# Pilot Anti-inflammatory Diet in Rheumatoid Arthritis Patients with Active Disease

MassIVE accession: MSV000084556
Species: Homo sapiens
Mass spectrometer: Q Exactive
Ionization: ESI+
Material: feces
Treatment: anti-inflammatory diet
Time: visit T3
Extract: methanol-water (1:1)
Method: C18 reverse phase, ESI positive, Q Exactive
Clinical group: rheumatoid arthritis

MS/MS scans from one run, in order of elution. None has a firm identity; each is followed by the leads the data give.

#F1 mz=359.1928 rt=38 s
++++ (50-100%): 359.193 [precursor]. +++ (15-50%): 129.102 [C6H13N2O+],313.187 [C14H25N4O4+ (CH2O2 lost)],341.077. ++ (4-15%): 84.081 [C5H10N+],267.182,295.176 [C14H23N4O3+ (CH2O2 + H2O lost)],323.066. + (0-4%): 70.066 [C4H8N+],72.081 [C4H10N+],86.097 [C5H12N+],98.072 [C4H8N3+],116.071 [C5H10NO2+],147.113,148.087 [C8H10N3+],249.172.
-> Tentative composition C15H27N4O6+. A better scan would help confirm this. Estimated probability 0.63.

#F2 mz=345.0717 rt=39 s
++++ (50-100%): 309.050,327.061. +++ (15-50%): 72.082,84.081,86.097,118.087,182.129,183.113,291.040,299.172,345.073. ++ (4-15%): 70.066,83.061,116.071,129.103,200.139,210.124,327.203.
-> Losses from the precursor: H2O to 327.061, 2 H2O to 309.050, 3 H2O to 291.040. Tentative formulas, best first: C16H13N2O7+, score 0.85. Top candidate: [M+H]+ of C16H12N2O7. Under C16H13N2O7+: main product ions: 327.061 C16H11N2O6+, 309.050 C16H9N2O5+, 83.061 C4H7N2+. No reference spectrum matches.

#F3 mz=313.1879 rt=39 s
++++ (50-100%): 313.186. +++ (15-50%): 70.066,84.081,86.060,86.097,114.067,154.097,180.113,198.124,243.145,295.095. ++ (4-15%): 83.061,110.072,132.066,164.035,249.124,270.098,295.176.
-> Small ions: 154.097 C7H12N3O+, 132.066 C5H10NO3+, 114.067 C4H8N3O+, 110.072 C5H8N3+, 86.097 C5H12N+, 86.060 C4H8NO+, 84.081 C5H10N+, 83.061 C4H7N2+, 70.066 C4H8N+. Formula: undetermined. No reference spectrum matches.

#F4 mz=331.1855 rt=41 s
++++ (50-100%): 331.187 [precursor]. +++ (15-50%): 72.081 [C4H10N+],84.081 [C5H10N+],86.097 [C5H12N+],186.124,285.181 [C14H25N2O4+ (CH2O2 lost)]. ++ (4-15%): 70.066 [C4H8N+],127.087 [C6H11N2O+],129.103 [C6H13N2O+],132.102 [C6H14NO2+ (C9H13NO4 lost)],154.098,157.134 [C8H17N2O+ (C7H10O5 lost)],169.097 [C8H13N2O2+ (C7H14O4 lost)],200.102,214.119,239.176 [C13H23N2O2+ (C2H4O4 lost)],267.170 [C14H23N2O3+ (CH2O2 + H2O lost)],313.187.
-> Tentative composition C15H27N2O6+. Estimated probability 0.72.

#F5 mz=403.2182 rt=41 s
++++ (50-100%): 403.219 [precursor]. +++ (15-50%): 72.081 [C4H10N+],86.097 [C5H12N+],323.068,357.213 [C16H29N4O5+ (CH2O2 lost)]. ++ (4-15%): 70.066 [C4H8N+],81.034 [C5H5O+],84.082 [C5H10N+],116.071 [C5H10NO2+],129.103 [C6H13N2O+],201.087 [C8H13N2O4+],203.139 [C9H19N2O3+],267.958,290.042,305.056,339.204 [C16H27N4O4+ (CH2O2 + H2O lost)],341.075,385.066.
-> Ion C17H31N4O7+, likely [M+H]+ of C17H30N4O7; structure open. A better scan would help confirm this. Estimated probability 0.73.

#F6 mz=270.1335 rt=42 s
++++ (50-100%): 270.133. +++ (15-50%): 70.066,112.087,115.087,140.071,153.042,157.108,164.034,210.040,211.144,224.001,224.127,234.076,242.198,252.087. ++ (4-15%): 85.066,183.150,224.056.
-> Tentative composition C13H20NO5+.

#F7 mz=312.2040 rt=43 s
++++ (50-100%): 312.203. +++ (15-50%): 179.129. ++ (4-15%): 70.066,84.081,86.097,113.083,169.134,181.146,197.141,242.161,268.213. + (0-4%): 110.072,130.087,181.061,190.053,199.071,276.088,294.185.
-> Small ions: 169.134 C9H17N2O+, 113.083 C4H9N4+, 110.072 C5H8N3+, 86.097 C5H12N+, 84.081 C5H10N+. Formula: undetermined. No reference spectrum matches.

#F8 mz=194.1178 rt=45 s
++++ (50-100%): 194.118 [precursor]. +++ (15-50%): 135.044 [C8H7O2+ (C3H9N lost)]. ++ (4-15%): 58.066 [C3H8N+ (C8H8O2 lost)],84.081 [C5H10N+ (C6H6O2 lost)],94.053,113.964,165.065,170.914,176.070,188.925. + (0-4%): 72.938,80.050 [C5H6N+ (C6H10O2 lost)],107.050 [C7H7O+ (C4H9NO lost)],124.039 [C6H6NO2+ (C5H10 lost)],124.075 [C7H10NO+ (C4H6O lost)],148.040,148.076 [C9H10NO+ (C2H6O lost)],152.036.
-> [M]+ of C11H16NO2; best candidate, uncertain: (4-carboxyphenyl)methyl-trimethylazanium, C[N+](C)(C)Cc1ccc(C(=O)O)cc1. Estimated probability 0.61.
Possible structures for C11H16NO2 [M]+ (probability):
- (4-carboxyphenyl)methyl-trimethylazanium, C[N+](C)(C)Cc1ccc(C(=O)O)cc1: 61%
- (3-carboxyphenyl)methyl-trimethylazanium, C[N+](C)(C)Cc1cccc(C(=O)O)c1: 3%
- not listed: 36%

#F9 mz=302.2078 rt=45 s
++++ (50-100%): 72.082 [C4H10N+],86.097 [C5H12N+],185.165 [C10H21N2O+ (C4H7NO3 lost)]. +++ (15-50%): 213.159 [C11H21N2O2+ (C3H7NO2 lost)]. ++ (4-15%): 70.066 [C4H8N+],84.081 [C5H10N+],102.092 [C5H12NO+],129.103 [C6H13N2O+ (C8H15NO3 lost)],203.139 [C9H19N2O3+ (C5H9NO lost)],213.140 [C14H17N2+ (H11NO4 lost)],284.151. + (0-4%): 55.055,78.897,156.076,189.123.
-> Tentatively Ile-Val-Ala, CCC(C)C(N)C(=O)NC(C(=O)NC(C)C(=O)O)C(C)C or a related isomer (C14H27N3O4, [M+H]+). Class: Polypeptides. Estimated probability 0.51.
Possible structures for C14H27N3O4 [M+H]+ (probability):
- Ile-Val-Ala, CCC(C)C(N)C(=O)NC(C(=O)NC(C)C(=O)O)C(C)C: 24%
- Val-Ile-Ala, CCC(C)C(NC(=O)C(N)C(C)C)C(=O)NC(C)C(=O)O: 4%
- Leu-Val-Ala, CC(C)CC(N)C(=O)NC(C(=O)NC(C)C(=O)O)C(C)C: 3%
- not listed: 69%

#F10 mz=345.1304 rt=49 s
++++ (50-100%): 345.131 [precursor]. ++ (4-15%): 132.045 [C8H6NO+],136.076 [C8H10NO+],259.119,284.113 [C13H18NO6+ (CH3NO2 lost)],302.125 [C13H20NO7+ (HNCO lost)],327.061. + (0-4%): 70.066 [C4H8N+],72.081 [C4H10N+],84.081 [C5H10N+],86.097 [C5H12N+],118.087 [C5H12NO2+],134.061 [C8H8NO+],194.067 [C6H12NO6+ (C8H9NO2 lost)],232.109,242.092,309.050,327.120 [C14H19N2O7+ (H2O lost)].
-> Tentative composition C14H21N2O8+. This spectrum alone may not be enough to confirm it. Estimated probability 0.53.
Possible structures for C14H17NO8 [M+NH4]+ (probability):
- Acetaminophen glucuronide, CC(=O)Nc1ccc(OC2OC(C(=O)O)C(O)C(O)C2O)cc1: 44%
- not listed: 56%

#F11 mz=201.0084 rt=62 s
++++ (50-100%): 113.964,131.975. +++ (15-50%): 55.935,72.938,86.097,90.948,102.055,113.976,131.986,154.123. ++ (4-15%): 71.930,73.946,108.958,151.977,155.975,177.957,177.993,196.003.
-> Reads as inorganic or metal-containing ion. Estimated probability 0.80.

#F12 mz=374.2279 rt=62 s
++++ (50-100%): 86.097 [C5H12N+]. +++ (15-50%): 199.181 [C11H23N2O+ (C6H9NO5 lost)]. ++ (4-15%): 70.066 [C4H8N+],72.082 [C4H10N+],84.045 [C4H6NO+],84.082 [C5H10N+],87.100,129.103 [C6H13N2O+],130.051 [C5H8NO3+],131.053,148.061 [C5H10NO4+],227.176 [C12H23N2O2+ (C5H9NO4 lost)],261.145 [C11H21N2O5+ (C6H11NO lost)],309.386,374.231 [precursor]. + (0-4%): 69.023.
-> Tentatively Ile-Ile-Glu, CCC(C)C(N)C(=O)NC(C(=O)NC(CCC(=O)O)C(=O)O)C(C)CC or a related isomer (C17H31N3O6, [M+H]+). Estimated probability 0.51.
Possible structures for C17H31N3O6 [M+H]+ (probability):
- Ile-Ile-Glu, CCC(C)C(N)C(=O)NC(C(=O)NC(CCC(=O)O)C(=O)O)C(C)CC: 17%
- Leu-Leu-Glu, CC(C)CC(N)C(=O)NC(CC(C)C)C(=O)NC(CCC(=O)O)C(=O)O: 10%
- Ile-Leu-Glu, CCC(C)C(N)C(=O)NC(CC(C)C)C(=O)NC(CCC(=O)O)C(=O)O: 7%
- Leu-Ile-Glu, CCC(C)C(NC(=O)C(N)CC(C)C)C(=O)NC(CCC(=O)O)C(=O)O: 5%
- not listed: 61%

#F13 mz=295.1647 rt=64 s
++++ (50-100%): 86.097 [C5H12N+]. +++ (15-50%): 206.118 [C12H16NO2+ (C3H7NO2 lost)]. ++ (4-15%): 72.081 [C4H10N+],84.081 [C5H10N+],107.050 [C7H7O+ (C8H16N2O3 lost)],120.081 [C8H10N+ (C7H13NO4 lost)],136.076 [C8H10NO+ (C7H13NO3 lost)],166.086 [C9H12NO2+ (C6H11NO2 lost)],182.081 [C9H12NO3+ (C6H11NO lost)],182.129,295.167 [precursor]. + (0-4%): 114.055,129.102,231.112.
-> Tentatively H-Leu-Tyr-OH, CC(C)CC(N)C(=O)NC(Cc1ccc(O)cc1)C(=O)O or a related isomer (C15H22N2O4, [M+H]+). Class: Carboxylic acids and derivatives. Estimated probability 0.66.
Possible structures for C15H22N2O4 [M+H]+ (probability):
- Ile-Tyr, CCC(C)C(N)C(=O)NC(Cc1ccc(O)cc1)C(=O)O: 7%
- H-Leu-Tyr-OH, CC(C)CC(N)C(=O)NC(Cc1ccc(O)cc1)C(=O)O: 5%
- not listed: 88%

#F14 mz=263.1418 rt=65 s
++++ (50-100%): 86.097 [C5H12N+ (C6H11NO3S lost)]. +++ (15-50%): 150.058 [C5H12NO2S+ (C6H11NO lost)],263.139. ++ (4-15%): 70.066 [C4H8N+ (C7H15NO3S lost)],84.082 [C5H10N+ (C6H13NO3S lost)],94.053,116.054 [C5H10NS+ (C6H13NO3 lost)],202.087,230.069,231.234,246.076.
-> [M+H]+ of C11H22N2O3S; probably Leu-met, CSCCC(NC(=O)C(N)CC(C)C)C(=O)O or a near isomer. Class: Carboxylic acids and derivatives. Estimated probability 0.72.
Possible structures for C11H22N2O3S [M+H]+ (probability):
- Leu-met, CSCCC(NC(=O)C(N)CC(C)C)C(=O)O: 18%
- H-Ile-Met-OH, CCC(C)C(N)C(=O)NC(CCSC)C(=O)O: 10%
- not listed: 72%

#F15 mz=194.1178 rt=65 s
++++ (50-100%): 135.044 [C8H7O2+ (C3H9N lost)],194.118 [precursor]. +++ (15-50%): 58.066 [C3H8N+ (C8H8O2 lost)],94.053. ++ (4-15%): 67.042,152.071 [C8H10NO2+ (C3H6 lost)]. + (0-4%): 84.081,95.056,105.070 [C8H9+ (C3H7NO2 lost)],107.050 [C7H7O+ (C4H9NO lost)],113.964,155.073,165.064,170.914,183.068,188.924.
-> Ion C11H16NO2+, likely [M+H]+ of C11H15NO2; structure open. Estimated probability 0.88.

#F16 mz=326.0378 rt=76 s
++++ (50-100%): 308.027 [C11H10N5O2S2+ (H2O lost)],326.038 [precursor]. +++ (15-50%): 198.022 [C8H8NO3S+ (C3H4N4S lost)],233.037 [C9H7N5OS+•],246.045 [C10H8N5OS+ (CH4O2S lost)],260.024 [C10H6N5O2S+ (CH6OS lost)],261.032 [C10H7N5O2S+•]. ++ (4-15%): 84.081,108.045 [C6H6NO+],111.056 [C5H7N2O+],134.060 [C8H8NO+ (C3H4N4O2S2 lost)],232.029 [C9H6N5OS+ (C2H6O2S lost)],234.044,236.127,279.024 [C10H9N5OS2+•],279.996 [C9H6N5O2S2+ (C2H6O lost)],280.033 [C10H10N5OS2+ (CH2O2 lost)],295.020 [C10H9N5O2S2+•].
-> Likely Urothion, CSc1c(C(O)CO)sc2nc3nc(N)[nH]c(=O)c3nc12 (C11H11N5O3S2, [M+H]+). Class: Pteridines and derivatives. Estimated probability 0.75.
Possible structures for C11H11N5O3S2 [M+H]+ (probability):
- Urothion, CSc1c(C(O)CO)sc2nc3nc(N)[nH]c(=O)c3nc12: 75%
- not listed: 25%

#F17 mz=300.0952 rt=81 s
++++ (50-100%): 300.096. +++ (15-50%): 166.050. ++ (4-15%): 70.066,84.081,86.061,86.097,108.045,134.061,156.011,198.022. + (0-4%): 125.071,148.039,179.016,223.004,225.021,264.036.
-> Small ions: 125.071 C6H9N2O+, 86.097 C5H12N+, 86.061 C4H8NO+, 84.081 C5H10N+, 70.066 C4H8N+. Formula: undetermined. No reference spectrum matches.

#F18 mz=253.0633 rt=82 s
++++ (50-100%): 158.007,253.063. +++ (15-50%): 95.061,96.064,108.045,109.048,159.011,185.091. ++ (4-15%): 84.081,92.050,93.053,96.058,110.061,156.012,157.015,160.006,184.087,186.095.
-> Small ions: 110.061 C6H8NO+, 108.045 C6H6NO+, 95.061 C5H7N2+, 92.050 C6H6N+, 84.081 C5H10N+. Formula: undetermined. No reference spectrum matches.

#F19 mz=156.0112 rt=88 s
++++ (50-100%): 92.050 [C6H6N+ (O2S lost)],108.045 [C6H6NO+ (OS lost)]. +++ (15-50%): 65.039 [C5H5+ (CHNO2S lost)],68.050 [C4H6N+ (C2O2S lost)],69.071,95.086,97.065,110.060,110.071,138.091. ++ (4-15%): 82.065,93.070,96.045 [C5H6NO+ (COS lost)],98.097,110.097,111.081,126.092,139.075.
-> C6H7NO3S, seen as [M+H-H2O]+; assigned to Sulfanilic acid, Nc1ccc(S(=O)(=O)O)cc1. Class: Benzene and substituted derivatives. A better scan would help confirm this. Estimated probability 0.93.
Possible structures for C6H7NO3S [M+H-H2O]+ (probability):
- Sulfanilic acid, Nc1ccc(S(=O)(=O)O)cc1: 93%
- not listed: 7%

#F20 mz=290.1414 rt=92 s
++++ (50-100%): 112.112 [C7H14N+ (C9H7ClN2 lost)],290.142 [precursor]. ++ (4-15%): 69.071 [C5H9+],179.037 [C9H8ClN2+ (C7H13N lost)],224.001,247.100 [C14H16ClN2+ (C2H5N lost)],267.991.
-> Composition C16H21ClN3+; not identified further. Class: Quinolines and derivatives. Estimated probability 0.92.
Possible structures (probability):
- Cletoquine, CC(CCCNCCO)Nc1ccnc2cc(Cl)ccc12 as [M+H-H2O]+: 30%
- C=CNCCCC(C)Nc1ccnc2cc(Cl)ccc12 as [M+H]+ (in silico): 5%
- not listed: 65%

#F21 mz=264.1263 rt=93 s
++++ (50-100%): 179.037 [C9H8ClN2+ (C5H11N lost)],264.126 [precursor]. +++ (15-50%): 86.097 [C5H12N+ (C9H7ClN2 lost)]. ++ (4-15%): 69.071 [C5H9+ (C9H10ClN3 lost)],247.099. + (0-4%): 180.983,238.058,241.003.
-> Likely Didesethyl Chloroquine, CC(CCCN)Nc1ccnc2cc(Cl)ccc12 (C14H18ClN3, [M+H]+). Estimated probability 0.83.
Possible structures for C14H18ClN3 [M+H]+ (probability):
- Didesethyl Chloroquine, CC(CCCN)Nc1ccnc2cc(Cl)ccc12: 83%
- not listed: 17%

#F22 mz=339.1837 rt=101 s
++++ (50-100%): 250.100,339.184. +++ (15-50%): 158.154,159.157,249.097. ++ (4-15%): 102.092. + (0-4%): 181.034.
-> Small ions: 158.154 C9H20NO+, 102.092 C5H12NO+. Formula: undetermined. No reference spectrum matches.

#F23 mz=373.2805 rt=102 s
++++ (50-100%): 84.081 [C5H10N+],129.102 [C6H13N2O+]. +++ (15-50%): 86.097 [C5H12N+],373.282 [precursor]. ++ (4-15%): 50.032,51.055,51.990,55.962,57.073,66.914,72.081 [C4H10N+],101.108 [C5H13N2+],143.118 [C7H15N2O+],185.128 [C9H17N2O2+ (C9H20N2O2 lost)],211.999,240.038,242.185.
-> Tentatively Leu-Lys-Leu, CC(C)CC(N)C(=O)NC(CCCCN)C(=O)NC(CC(C)C)C(=O)O or a related isomer (C18H36N4O4, [M+H]+). Estimated probability 0.52.

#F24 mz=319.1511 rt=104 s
++++ (50-100%): 277.130 [C13H17N4O3+ (CH2N2 lost)],302.125 [C14H16N5O3+ (NH3 lost)],319.153 [precursor]. +++ (15-50%): 259.118. ++ (4-15%): 84.081 [C5H10N+],159.113 [C7H15N2O2+ (C7H4N4O lost)],231.076 [C12H11N2O3+ (C2H8N4 lost)],233.141 [C12H17N4O+ (C2H2N2O2 lost)],234.124 [C12H16N3O2+ (C2H3N3O lost)],284.114 [C14H14N5O2+ (H2O + NH3 lost)],301.080,301.112. + (0-4%): 143.099,259.094.
-> Tentative composition C14H19N6O3+. Estimated probability 0.77.

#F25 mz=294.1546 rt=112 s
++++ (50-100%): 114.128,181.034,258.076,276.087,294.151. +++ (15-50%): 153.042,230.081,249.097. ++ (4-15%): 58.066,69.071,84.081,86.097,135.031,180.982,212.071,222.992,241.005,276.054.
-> Losses from the precursor: C2H7N to 249.097. Small ions: 114.128 C7H16N+, 86.097 C5H12N+, 84.081 C5H10N+. Formula: undetermined. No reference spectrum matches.
